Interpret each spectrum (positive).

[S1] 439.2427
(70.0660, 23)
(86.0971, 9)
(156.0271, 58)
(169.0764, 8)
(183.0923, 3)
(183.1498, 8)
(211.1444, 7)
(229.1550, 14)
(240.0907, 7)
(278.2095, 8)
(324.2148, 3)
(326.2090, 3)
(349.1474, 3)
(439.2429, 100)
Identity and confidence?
Ion formula probably C20H36N2NaO7+. Confidence 0.58. It comes off at 14.0 min.
Peak formulas, by exact mass: 70.0660 C4H8N+; 86.0971 C5H12N+; 156.0271 C4H7NNaO4+; 169.0764 C11H9N2+; 183.0923 C12H11N2+; 183.1498 C10H19N2O+; 211.1444 C11H19N2O2+; 229.1550 C11H21N2O3+; 278.2095 C15H29NNaO2+; 324.2148 C16H31NNaO4+; 439.2429 C20H36N2NaO7+ (precursor)

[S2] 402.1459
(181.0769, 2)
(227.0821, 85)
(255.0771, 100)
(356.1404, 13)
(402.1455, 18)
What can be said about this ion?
[M+H]+ of C23H19N3O4, probably CC(=O)c1nc(C(=O)NC(Cc2ccccc2)C(=O)O)cc2c1[nH]c1ccccc12. Class: Carboxylic acids and derivatives. Confidence 0.77. It comes off at 14.2 min.
Peak formulas, by exact mass: 227.0821 C13H11N2O2+; 255.0771 C14H11N2O3+; 356.1404 C22H18N3O2+ loss of CH2O2; 402.1455 C23H20N3O4+ (precursor)
Candidates for C23H19N3O4 [M+H]+, with the chance of each: CC(=O)c1nc(C(=O)NC(Cc2ccccc2)C(=O)O)cc2c1[nH]c1ccccc12 (0.77); none of these (0.23)

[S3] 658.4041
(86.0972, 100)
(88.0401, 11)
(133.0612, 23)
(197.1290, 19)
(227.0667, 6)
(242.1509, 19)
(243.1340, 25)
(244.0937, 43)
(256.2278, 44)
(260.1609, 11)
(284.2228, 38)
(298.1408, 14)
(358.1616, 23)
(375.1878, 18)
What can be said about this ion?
Ion formula probably C31H56N5O10+. Confidence 0.73. It comes off at 14.4 min.
Peak formulas, by exact mass: 86.0972 C5H12N+; 88.0401 C3H6NO2+; 133.0612 C4H9N2O3+; 197.1290 C10H17N2O2+; 227.0667 C9H11N2O5+; 242.1509 C11H20N3O3+; 243.1340 C11H19N2O4+; 244.0937 C9H14N3O5+; 256.2278 C15H30NO2+; 260.1609 C11H22N3O4+; 284.2228 C16H30NO3+; 298.1408 C13H20N3O5+; 358.1616 C15H24N3O7+; 375.1878 C15H27N4O7+

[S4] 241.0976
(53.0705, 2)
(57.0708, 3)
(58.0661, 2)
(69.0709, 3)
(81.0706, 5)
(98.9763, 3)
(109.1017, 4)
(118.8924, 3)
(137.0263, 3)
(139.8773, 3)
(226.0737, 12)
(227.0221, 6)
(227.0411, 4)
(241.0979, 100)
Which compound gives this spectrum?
Ion formula probably C14H13N2O2+. It comes off at 14.4 min.

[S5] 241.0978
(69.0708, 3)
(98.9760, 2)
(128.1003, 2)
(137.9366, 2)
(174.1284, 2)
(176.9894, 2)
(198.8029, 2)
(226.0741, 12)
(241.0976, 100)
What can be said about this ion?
Ion formula probably C14H13N2O2+. It comes off at 14.1 min.

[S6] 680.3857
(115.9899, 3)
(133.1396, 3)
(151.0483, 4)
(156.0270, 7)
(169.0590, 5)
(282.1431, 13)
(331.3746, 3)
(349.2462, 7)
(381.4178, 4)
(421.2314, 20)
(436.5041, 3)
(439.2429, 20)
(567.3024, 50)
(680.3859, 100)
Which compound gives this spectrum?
Ion formula probably C31H55N5NaO10+. Confidence 0.58. It comes off at 14.5 min.
Peak formulas, by exact mass: 151.0483 C5H8N2NaO2+; 156.0270 C4H7NNaO4+; 169.0590 C5H10N2NaO3+; 282.1431 C11H21N3NaO4+; 349.2462 C15H33N4O5+; 439.2429 C20H36N2NaO7+; 567.3024 C25H44N4NaO9+; 680.3859 C31H55N5NaO10+ (precursor)

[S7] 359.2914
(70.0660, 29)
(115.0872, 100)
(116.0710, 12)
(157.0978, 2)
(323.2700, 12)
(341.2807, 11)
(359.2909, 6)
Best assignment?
[M+H]+ of C19H38N2O4; probably 3-hydroxytetradecanoyl ornithine, CCCCCCCCCCCC(O)CC(=O)NC(CCCN)C(=O)O or a near isomer. Class: Carboxylic acids and derivatives. Confidence 0.83. It comes off at 14.3 min.
Peak formulas, by exact mass: 70.0660 C4H8N+; 115.0872 C5H11N2O+; 116.0710 C5H10NO2+; 323.2700 C19H35N2O2+ loss of 2 H2O; 341.2807 C19H37N2O3+ loss of H2O; 359.2909 C19H39N2O4+ (precursor)
Candidates for C19H38N2O4 [M+H]+, with the chance of each: 3-hydroxytetradecanoyl ornithine, CCCCCCCCCCCC(O)CC(=O)NC(CCCN)C(=O)O (0.83); none of these (0.17)

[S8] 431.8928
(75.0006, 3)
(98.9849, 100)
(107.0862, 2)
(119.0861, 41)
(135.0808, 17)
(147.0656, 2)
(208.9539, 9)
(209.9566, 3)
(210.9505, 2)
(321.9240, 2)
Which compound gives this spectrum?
Likely inorganic or metal-containing ion. Confidence 0.65. It comes off at 14.3 min.

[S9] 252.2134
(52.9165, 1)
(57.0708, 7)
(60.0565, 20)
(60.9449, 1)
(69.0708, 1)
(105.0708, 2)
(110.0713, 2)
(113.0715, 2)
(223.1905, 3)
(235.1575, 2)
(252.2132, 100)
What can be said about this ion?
Unassigned. It comes off at 14.2 min.

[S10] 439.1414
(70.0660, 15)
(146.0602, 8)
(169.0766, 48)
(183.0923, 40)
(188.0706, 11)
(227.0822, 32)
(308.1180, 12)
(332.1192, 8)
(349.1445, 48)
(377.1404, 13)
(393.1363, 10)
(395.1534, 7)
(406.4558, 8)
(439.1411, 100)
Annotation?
Ion formula probably C25H19N4O4+. Confidence 0.53. It comes off at 14.0 min.
Peak formulas, by exact mass: 70.0660 C4H8N+; 146.0602 C9H8NO+; 169.0766 C11H9N2+; 183.0923 C12H11N2+; 188.0706 C11H10NO2+; 227.0822 C13H11N2O2+; 332.1192 C23H14N3+; 377.1404 C24H17N4O+ loss of CH2O3; 393.1363 C24H17N4O2+ loss of CH2O2; 439.1411 C25H19N4O4+ (precursor)

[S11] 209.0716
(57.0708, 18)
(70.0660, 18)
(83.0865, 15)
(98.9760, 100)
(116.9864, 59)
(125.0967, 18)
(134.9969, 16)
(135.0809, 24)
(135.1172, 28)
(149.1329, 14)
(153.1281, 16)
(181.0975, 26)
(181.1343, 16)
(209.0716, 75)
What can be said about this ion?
By mass alone: 135.0809 C9H11O+. It comes off at 14.3 min.

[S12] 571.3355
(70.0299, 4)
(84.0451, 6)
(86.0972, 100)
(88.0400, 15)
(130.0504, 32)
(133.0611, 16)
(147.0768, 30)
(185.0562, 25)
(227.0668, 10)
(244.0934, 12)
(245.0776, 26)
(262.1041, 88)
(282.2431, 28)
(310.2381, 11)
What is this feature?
By mass alone: 147.0768 C5H11N2O3+, 130.0504 C5H8NO3+, 88.0400 C3H6NO2+, 86.0972 C5H12N+, 84.0451 C4H6NO+. Often a marker: 86.0972 (leucine or isoleucine immonium); isomers are possible. It comes off at 14.5 min.

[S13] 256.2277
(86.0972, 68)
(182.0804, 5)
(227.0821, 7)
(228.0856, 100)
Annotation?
Ion C15H30NO2+, likely [M+H]+ of C15H29NO2; structure open. It comes off at 14.1 min.

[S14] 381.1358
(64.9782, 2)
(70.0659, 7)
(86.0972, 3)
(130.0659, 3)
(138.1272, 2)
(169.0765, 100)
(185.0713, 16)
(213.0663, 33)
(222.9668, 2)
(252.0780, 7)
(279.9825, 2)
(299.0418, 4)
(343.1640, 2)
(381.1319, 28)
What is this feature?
Ion formula probably C23H17N4O2+. Confidence 0.64. It comes off at 14.1 min.
Peak formulas, by exact mass: 169.0765 C11H9N2+; 185.0713 C11H9N2O+; 213.0663 C12H9N2O2+; 252.0780 C14H10N3O2+; 381.1319 C23H17N4O2+ (precursor)
Candidates for C23H16N4O2 [M+H]+, with the chance of each: Cc1onc(-c2ccccc2)c1-c1nnc2n1Cc1ccc(-c3ccoc3)cc1-2 (0.05); Cc1ccc(-c2cccc(C(=O)C(=O)c3cccc(-c4ccccn4)n3)n2)nc1 (0.03); Cc1cccc(-c2cccc(C(=O)C(=O)c3cccc(-c4ccccn4)n3)n2)n1 (0.03); none of these (0.89)

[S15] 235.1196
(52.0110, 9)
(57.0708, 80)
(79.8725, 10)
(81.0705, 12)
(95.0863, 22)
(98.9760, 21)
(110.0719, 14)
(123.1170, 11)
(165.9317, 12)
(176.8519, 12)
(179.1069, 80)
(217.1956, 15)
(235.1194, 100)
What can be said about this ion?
Ion formula probably C11H15N4O2+. The call may need more than this one scan. It comes off at 14.2 min.

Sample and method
Species: Pseudomonas fluorescens
MS platform: Q Exactive
Preparation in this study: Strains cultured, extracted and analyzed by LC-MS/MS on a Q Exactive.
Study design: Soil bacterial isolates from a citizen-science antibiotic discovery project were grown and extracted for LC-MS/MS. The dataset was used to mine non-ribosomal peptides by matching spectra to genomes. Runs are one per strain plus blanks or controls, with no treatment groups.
Sample metadata: strain: PgKB31
Data set: Tiny Earth JGI strains Batch 1
Tags: Tiny Earth, JGI, Antibiotic Discovery
Repository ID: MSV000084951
